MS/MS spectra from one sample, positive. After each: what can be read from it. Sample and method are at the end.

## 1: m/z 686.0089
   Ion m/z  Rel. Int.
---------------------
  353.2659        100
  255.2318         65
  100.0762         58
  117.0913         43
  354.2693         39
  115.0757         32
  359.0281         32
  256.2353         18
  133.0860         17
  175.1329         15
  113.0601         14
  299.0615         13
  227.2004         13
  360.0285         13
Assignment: Fragments with one fitting formula: 117.0913 C6H13O2+, 115.0757 C6H11O2+, 113.0601 C6H9O2+, 100.0762 C5H10NO+. Eluted at 1993 s.

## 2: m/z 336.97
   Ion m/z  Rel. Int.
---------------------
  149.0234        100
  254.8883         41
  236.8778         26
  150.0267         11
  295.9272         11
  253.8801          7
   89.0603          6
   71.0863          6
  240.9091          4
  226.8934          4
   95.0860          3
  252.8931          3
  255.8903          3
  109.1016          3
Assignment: Fragments with one fitting formula: 89.0603 C4H9O2+, 71.0863 C5H11+. Eluted at 1993 s.

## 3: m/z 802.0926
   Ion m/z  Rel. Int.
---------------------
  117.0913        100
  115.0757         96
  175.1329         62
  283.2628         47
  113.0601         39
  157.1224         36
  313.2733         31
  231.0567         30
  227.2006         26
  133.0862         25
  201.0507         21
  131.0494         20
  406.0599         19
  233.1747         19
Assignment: Fragments with one fitting formula: 131.0494 C9H7O+, 117.0913 C6H13O2+, 115.0757 C6H11O2+, 113.0601 C6H9O2+. Eluted at 1993 s.

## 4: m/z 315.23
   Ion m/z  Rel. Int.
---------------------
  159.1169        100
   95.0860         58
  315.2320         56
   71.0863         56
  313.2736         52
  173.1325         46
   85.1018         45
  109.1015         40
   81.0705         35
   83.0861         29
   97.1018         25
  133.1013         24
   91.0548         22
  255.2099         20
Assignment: Fragments with one fitting formula: 109.1015 C8H13+, 97.1018 C7H13+, 95.0860 C7H11+, 91.0548 C7H7+, 85.1018 C6H13+, 83.0861 C6H11+, 81.0705 C6H9+, 71.0863 C5H11+. Commonly read as 91.0548 (benzyl or tropylium), though other structures fit. Eluted at 1994 s.

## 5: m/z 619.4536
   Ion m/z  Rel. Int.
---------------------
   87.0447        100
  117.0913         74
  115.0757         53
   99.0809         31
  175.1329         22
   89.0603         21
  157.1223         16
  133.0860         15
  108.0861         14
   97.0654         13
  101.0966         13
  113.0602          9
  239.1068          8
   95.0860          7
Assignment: Fragments with one fitting formula: 117.0913 C6H13O2+, 115.0757 C6H11O2+, 113.0602 C6H9O2+, 101.0966 C6H13O+, 99.0809 C6H11O+, 97.0654 C6H9O+, 95.0860 C7H11+, 89.0603 C4H9O2+, 87.0447 C4H7O2+. Commonly read as 89.0603 (polyethylene glycol unit), though other structures fit. Eluted at 1994 s.

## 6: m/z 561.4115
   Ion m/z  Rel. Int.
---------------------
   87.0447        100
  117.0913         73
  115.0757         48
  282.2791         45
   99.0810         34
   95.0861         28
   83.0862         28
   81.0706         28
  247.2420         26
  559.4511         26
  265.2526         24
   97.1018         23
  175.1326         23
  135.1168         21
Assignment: Fragments with one fitting formula: 117.0913 C6H13O2+, 115.0757 C6H11O2+, 99.0810 C6H11O+, 97.1018 C7H13+, 95.0861 C7H11+, 87.0447 C4H7O2+, 83.0862 C6H11+, 81.0706 C6H9+. Eluted at 1994 s.

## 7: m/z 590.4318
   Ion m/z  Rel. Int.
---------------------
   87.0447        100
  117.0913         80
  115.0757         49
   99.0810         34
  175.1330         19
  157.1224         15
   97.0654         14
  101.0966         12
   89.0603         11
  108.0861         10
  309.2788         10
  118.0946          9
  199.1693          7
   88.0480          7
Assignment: Fragments with one fitting formula: 117.0913 C6H13O2+, 115.0757 C6H11O2+, 101.0966 C6H13O+, 99.0810 C6H11O+, 97.0654 C6H9O+, 89.0603 C4H9O2+, 87.0447 C4H7O2+. Eluted at 1995 s.

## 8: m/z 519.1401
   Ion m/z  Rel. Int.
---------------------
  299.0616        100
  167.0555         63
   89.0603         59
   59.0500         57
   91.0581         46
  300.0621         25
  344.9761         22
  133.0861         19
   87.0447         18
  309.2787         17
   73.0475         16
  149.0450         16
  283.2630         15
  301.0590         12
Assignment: Reads as siloxane background ion. Estimated probability 0.95. Eluted at 1995 s.

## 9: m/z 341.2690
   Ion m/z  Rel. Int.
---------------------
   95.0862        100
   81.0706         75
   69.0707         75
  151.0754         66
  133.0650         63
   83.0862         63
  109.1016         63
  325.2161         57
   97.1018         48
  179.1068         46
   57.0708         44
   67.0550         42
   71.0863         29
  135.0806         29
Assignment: Fragments with one fitting formula: 133.0650 C9H9O+, 109.1016 C8H13+, 97.1018 C7H13+, 95.0862 C7H11+, 83.0862 C6H11+, 81.0706 C6H9+, 71.0863 C5H11+, 69.0707 C5H9+, 67.0550 C5H7+. Eluted at 1996 s.

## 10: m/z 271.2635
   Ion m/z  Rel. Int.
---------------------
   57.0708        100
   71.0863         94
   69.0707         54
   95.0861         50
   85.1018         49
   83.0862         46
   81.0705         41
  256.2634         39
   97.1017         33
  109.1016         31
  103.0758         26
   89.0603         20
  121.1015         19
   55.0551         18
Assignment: Fragments with one fitting formula: 103.0758 C5H11O2+, 97.1017 C7H13+, 89.0603 C4H9O2+, 85.1018 C6H13+, 83.0862 C6H11+, 71.0863 C5H11+, 69.0707 C5H9+. Commonly read as 89.0603 (polyethylene glycol unit), though other structures fit. Eluted at 1996 s.

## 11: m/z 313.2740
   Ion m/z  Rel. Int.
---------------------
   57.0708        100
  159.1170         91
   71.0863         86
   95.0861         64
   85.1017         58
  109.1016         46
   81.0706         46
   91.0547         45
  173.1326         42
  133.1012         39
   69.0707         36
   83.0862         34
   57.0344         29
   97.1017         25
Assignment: Fragments with one fitting formula: 109.1016 C8H13+, 97.1017 C7H13+, 95.0861 C7H11+, 91.0547 C7H7+, 85.1017 C6H13+, 83.0862 C6H11+, 81.0706 C6H9+, 71.0863 C5H11+, 69.0707 C5H9+. Commonly read as 91.0547 (benzyl or tropylium), though other structures fit. Eluted at 1997 s.

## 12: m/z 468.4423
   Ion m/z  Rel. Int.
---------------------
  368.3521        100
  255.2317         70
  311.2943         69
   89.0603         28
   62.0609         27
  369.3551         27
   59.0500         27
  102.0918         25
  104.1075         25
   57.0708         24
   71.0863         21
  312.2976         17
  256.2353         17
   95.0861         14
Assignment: Fragments with one fitting formula: 104.1075 C5H14NO+, 102.0918 C5H12NO+, 95.0861 C7H11+, 89.0603 C4H9O2+, 71.0863 C5H11+, 62.0609 C2H8NO+, 59.0500 C3H7O+. Commonly read as 104.1075 (choline), 89.0603 (polyethylene glycol unit), though other structures fit. Eluted at 1998 s.

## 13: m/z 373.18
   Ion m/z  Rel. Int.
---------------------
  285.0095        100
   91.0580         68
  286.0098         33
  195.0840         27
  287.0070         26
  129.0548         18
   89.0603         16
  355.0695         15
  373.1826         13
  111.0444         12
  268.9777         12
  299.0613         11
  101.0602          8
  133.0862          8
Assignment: Fragments with one fitting formula: 129.0548 C6H9O3+, 111.0444 C6H7O2+, 101.0602 C5H9O2+, 89.0603 C4H9O2+. Commonly read as 89.0603 (polyethylene glycol unit), though other structures fit. Eluted at 1998 s.

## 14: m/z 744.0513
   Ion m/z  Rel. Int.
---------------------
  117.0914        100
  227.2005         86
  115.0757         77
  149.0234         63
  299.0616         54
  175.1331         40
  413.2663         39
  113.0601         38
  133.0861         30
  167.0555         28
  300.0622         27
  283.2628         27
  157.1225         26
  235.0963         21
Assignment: Fragments with one fitting formula: 117.0914 C6H13O2+, 115.0757 C6H11O2+, 113.0601 C6H9O2+. Eluted at 1998 s.

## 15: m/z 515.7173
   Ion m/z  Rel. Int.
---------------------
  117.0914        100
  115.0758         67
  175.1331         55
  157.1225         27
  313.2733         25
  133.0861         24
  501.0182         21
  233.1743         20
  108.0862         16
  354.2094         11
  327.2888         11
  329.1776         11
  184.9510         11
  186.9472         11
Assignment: Fragments with one fitting formula: 117.0914 C6H13O2+, 115.0758 C6H11O2+. Eluted at 1998 s.

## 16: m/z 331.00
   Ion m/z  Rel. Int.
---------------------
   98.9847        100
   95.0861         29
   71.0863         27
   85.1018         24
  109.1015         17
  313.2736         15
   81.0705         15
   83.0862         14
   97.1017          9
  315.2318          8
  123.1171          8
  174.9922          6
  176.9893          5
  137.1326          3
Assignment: Fragments with one fitting formula: 123.1171 C9H15+, 109.1015 C8H13+, 97.1017 C7H13+, 95.0861 C7H11+, 85.1018 C6H13+, 83.0862 C6H11+, 81.0705 C6H9+, 71.0863 C5H11+. Eluted at 1999 s.

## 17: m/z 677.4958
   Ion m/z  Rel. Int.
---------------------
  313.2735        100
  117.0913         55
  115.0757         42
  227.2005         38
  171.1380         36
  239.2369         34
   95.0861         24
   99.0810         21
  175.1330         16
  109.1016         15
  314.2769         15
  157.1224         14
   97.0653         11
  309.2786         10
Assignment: Fragments with one fitting formula: 117.0913 C6H13O2+, 115.0757 C6H11O2+, 109.1016 C8H13+, 99.0810 C6H11O+, 97.0653 C6H9O+, 95.0861 C7H11+. Eluted at 1999 s.

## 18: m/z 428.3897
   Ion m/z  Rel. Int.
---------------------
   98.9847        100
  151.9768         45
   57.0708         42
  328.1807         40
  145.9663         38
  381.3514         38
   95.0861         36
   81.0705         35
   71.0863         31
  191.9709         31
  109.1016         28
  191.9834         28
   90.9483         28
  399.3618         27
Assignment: Fragments with one fitting formula: 109.1016 C8H13+, 95.0861 C7H11+, 81.0705 C6H9+, 71.0863 C5H11+. Eluted at 1999 s.

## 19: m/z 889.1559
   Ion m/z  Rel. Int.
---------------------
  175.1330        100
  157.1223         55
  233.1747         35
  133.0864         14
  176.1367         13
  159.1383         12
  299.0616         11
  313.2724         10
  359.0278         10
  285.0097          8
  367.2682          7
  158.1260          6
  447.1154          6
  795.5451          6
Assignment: Fragments with one fitting formula: 159.1383 C9H19O2+. Eluted at 1999 s.

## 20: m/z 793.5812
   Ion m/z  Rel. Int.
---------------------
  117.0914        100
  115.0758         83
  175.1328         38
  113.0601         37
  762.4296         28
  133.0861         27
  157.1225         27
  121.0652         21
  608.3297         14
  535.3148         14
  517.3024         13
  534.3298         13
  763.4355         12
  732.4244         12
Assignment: Fragments with one fitting formula: 121.0652 C8H9O+, 117.0914 C6H13O2+, 115.0758 C6H11O2+, 113.0601 C6H9O2+. Eluted at 1999 s.

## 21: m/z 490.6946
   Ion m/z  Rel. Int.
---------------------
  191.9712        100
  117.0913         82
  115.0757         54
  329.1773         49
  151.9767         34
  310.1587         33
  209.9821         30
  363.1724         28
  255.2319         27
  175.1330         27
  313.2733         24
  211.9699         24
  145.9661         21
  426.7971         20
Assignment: Fragments with one fitting formula: 117.0913 C6H13O2+, 115.0757 C6H11O2+. Eluted at 2000 s.

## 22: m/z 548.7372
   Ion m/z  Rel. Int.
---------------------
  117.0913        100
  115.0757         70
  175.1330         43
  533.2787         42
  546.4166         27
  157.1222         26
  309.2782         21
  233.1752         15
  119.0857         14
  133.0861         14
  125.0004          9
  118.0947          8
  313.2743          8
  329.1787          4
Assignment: Fragments with one fitting formula: 119.0857 C9H11+, 117.0913 C6H13O2+, 115.0757 C6H11O2+. Eluted at 2000 s.

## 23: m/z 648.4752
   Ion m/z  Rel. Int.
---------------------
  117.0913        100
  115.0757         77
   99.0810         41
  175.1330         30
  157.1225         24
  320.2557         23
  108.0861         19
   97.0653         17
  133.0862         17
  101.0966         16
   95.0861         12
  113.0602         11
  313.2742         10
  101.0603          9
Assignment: Fragments with one fitting formula: 117.0913 C6H13O2+, 115.0757 C6H11O2+, 113.0602 C6H9O2+, 101.0966 C6H13O+, 101.0603 C5H9O2+, 99.0810 C6H11O+, 97.0653 C6H9O+, 95.0861 C7H11+. Eluted at 2000 s.

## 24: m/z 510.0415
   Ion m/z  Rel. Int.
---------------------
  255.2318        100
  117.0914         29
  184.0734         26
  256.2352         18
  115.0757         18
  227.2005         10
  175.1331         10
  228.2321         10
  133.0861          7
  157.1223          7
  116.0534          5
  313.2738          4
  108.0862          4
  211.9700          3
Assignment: Fragments with one fitting formula: 117.0914 C6H13O2+, 115.0757 C6H11O2+. Eluted at 2000 s.

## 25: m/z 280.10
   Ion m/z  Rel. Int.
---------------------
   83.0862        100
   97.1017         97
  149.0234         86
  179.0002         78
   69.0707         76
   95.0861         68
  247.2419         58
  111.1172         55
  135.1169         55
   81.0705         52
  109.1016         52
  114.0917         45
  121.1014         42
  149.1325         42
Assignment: Fragments with one fitting formula: 121.1014 C9H13+, 114.0917 C6H12NO+, 111.1172 C8H15+, 109.1016 C8H13+, 97.1017 C7H13+, 95.0861 C7H11+, 83.0862 C6H11+, 81.0705 C6H9+, 69.0707 C5H9+. Eluted at 2000 s.

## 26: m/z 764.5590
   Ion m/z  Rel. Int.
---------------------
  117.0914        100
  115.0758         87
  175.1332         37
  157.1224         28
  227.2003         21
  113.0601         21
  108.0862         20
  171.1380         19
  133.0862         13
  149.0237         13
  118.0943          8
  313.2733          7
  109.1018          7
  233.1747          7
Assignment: Fragments with one fitting formula: 117.0914 C6H13O2+, 115.0758 C6H11O2+, 113.0601 C6H9O2+, 109.1018 C8H13+. Eluted at 2001 s.

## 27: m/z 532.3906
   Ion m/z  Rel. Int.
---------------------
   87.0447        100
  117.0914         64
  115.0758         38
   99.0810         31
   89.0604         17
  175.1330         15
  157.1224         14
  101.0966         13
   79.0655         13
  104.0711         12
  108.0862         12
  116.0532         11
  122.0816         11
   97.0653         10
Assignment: Fragments with one fitting formula: 122.0816 C4H12NO3+, 117.0914 C6H13O2+, 115.0758 C6H11O2+, 104.0711 C4H10NO2+, 101.0966 C6H13O+, 99.0810 C6H11O+, 97.0653 C6H9O+, 89.0604 C4H9O2+, 87.0447 C4H7O2+. Commonly read as 89.0604 (polyethylene glycol unit), though other structures fit. Eluted at 2001 s.

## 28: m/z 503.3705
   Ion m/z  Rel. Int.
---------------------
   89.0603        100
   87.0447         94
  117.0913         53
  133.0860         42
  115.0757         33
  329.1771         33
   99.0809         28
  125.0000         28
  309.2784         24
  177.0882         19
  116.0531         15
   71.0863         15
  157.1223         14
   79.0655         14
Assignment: Fragments with one fitting formula: 117.0913 C6H13O2+, 115.0757 C6H11O2+, 99.0809 C6H11O+, 89.0603 C4H9O2+, 87.0447 C4H7O2+, 71.0863 C5H11+. Commonly read as 89.0603 (polyethylene glycol unit), though other structures fit. Eluted at 2002 s.

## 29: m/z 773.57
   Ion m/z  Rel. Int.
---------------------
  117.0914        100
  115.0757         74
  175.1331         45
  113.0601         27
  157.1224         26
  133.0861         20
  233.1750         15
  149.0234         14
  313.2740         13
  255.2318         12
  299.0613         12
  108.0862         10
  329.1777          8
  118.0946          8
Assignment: Fragments with one fitting formula: 117.0914 C6H13O2+, 115.0757 C6H11O2+, 113.0601 C6H9O2+. Eluted at 2002 s.

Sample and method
Species: Theonella swinhoei
Mass spectrometer: Q Exactive
Material: whole sponge
Strain: yellow chemotype
Dataset: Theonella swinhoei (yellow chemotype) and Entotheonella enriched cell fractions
